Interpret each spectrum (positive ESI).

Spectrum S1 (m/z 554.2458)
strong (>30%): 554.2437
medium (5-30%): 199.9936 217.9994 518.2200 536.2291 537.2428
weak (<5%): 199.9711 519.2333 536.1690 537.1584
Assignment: Ion formula probably C29H36N3O8+. A better scan would help confirm this. RT 262 s.

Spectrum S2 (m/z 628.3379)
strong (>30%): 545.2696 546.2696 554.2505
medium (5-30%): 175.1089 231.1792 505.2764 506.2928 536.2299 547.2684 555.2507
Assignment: Ion formula probably C31H51N2O9S+. The selected precursor is its M+1 isotope peak. RT 264 s.

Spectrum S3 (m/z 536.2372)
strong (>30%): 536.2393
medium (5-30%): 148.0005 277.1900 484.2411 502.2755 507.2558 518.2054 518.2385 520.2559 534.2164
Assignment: Ion formula probably C26H43KNO6S+. Another ion of the same compound would help confirm this. RT 266 s.
Fragment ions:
- 148.0005 = C2H7KNO4+
- 277.1900 = C16H30KO+
- 484.2411 = C26H39KNO5+ loss of H4OS
- 536.2393 = C26H43KNO6S+ (precursor)

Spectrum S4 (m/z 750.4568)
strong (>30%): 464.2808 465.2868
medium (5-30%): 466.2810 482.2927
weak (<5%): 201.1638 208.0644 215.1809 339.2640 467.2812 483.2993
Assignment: Ranked ion formulas (unconfirmed): C37H69NO12P+ 0.08. RT 280 s.

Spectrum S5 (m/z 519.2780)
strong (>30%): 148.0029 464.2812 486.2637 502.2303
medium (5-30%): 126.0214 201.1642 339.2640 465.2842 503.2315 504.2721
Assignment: Ion formula probably C27H44NaO6S+. Another ion of the same compound would help confirm this. Some main peaks are unassigned, so the spectrum may be mixed. RT 281 s.

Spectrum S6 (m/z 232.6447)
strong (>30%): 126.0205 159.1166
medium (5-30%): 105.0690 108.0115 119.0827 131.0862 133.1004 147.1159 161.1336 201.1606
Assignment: Not annotated. RT 282 s.

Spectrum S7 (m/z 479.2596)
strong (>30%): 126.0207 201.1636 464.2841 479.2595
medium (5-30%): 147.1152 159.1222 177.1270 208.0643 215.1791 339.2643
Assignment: Ion formula probably C26H40NO5S+. The selected precursor is its M+1 isotope peak. RT 285 s.

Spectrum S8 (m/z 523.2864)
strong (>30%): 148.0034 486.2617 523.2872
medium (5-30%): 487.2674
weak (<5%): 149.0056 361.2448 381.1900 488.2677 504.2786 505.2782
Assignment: [M+Na]+ of C26H45NO6S; probably Taurodeoxycholic acid, CC(CCC(=O)NCCS(=O)(=O)O)C1CCC2C3CCC4CC(O)CCC4(C)C3CC(O)C12C or a near isomer. The selected precursor is its M+1 isotope peak. RT 286 s.

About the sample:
Source given for the study: animalia
MS platform: maXis
Preparation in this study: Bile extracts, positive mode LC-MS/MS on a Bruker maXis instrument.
Method: positive mode LC-MS/MS, maXis
Material: bile
Study: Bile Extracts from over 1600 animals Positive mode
Keywords: Bile Acids, Animals, Bile Salts
Repository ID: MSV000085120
